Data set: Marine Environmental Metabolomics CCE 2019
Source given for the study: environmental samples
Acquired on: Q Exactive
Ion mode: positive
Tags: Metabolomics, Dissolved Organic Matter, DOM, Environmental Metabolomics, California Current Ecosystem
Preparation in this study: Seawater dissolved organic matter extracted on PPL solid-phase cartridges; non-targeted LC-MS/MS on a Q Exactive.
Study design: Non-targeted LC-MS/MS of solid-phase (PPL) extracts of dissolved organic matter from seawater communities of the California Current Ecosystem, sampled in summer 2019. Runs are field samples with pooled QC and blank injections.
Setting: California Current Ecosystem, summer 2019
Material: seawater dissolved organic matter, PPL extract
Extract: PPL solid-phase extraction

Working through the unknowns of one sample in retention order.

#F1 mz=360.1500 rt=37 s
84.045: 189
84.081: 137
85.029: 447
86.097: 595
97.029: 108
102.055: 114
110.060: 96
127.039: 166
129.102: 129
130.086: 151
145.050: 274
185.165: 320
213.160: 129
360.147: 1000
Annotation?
Ion formula probably C12H26NO11+.
Peaks: 84.045 = C4H6NO+; 84.081 = C5H10N+; 85.029 = C4H5O2+; 86.097 = C5H12N+; 97.029 = C5H5O2+; 102.055 = C4H8NO2+; 110.060 = C6H8NO+; 127.039 = C6H7O3+; 130.086 = C6H12NO2+; 145.050 = C6H9O4+; 360.147 = C12H26NO11+ (precursor)

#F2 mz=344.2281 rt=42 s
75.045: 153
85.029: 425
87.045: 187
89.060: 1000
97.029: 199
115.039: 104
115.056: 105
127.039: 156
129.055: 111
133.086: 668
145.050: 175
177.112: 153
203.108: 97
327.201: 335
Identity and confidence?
[M+NH4]+ of C14H30O8, probably heptaethylene glycol, OCCOCCOCCOCCOCCOCCOCCO.
Peaks: 75.045 = C3H7O2+; 85.029 = C4H5O2+; 87.045 = C4H7O2+; 89.060 = C4H9O2+ (*CCOCCO); 97.029 = C5H5O2+; 115.039 = C5H7O3+; 127.039 = C6H7O3+; 129.055 = C6H9O3+; 133.086 = C6H13O3+ (*CCOCCOCCO); 145.050 = C6H9O4+ (C8H25NO4 lost); 177.112 = C8H17O4+ (*CCOCCOCCOCCO)
Possible structures for C14H30O8 [M+NH4]+ (probability): heptaethylene glycol, OCCOCCOCCOCCOCCOCCOCCO: 0.89; other: 0.11

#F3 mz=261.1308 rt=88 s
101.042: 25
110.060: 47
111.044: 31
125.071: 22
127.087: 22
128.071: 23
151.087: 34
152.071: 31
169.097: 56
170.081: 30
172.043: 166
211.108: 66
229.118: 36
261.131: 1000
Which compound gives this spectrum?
Low-mass fragments fit 169.097 C8H13N2O2+, 152.071 C8H10NO2+, 151.087 C8H11N2O+, 128.071 C6H10NO2+, 127.087 C6H11N2O+, 125.071 C6H9N2O+, 110.060 C6H8NO+.
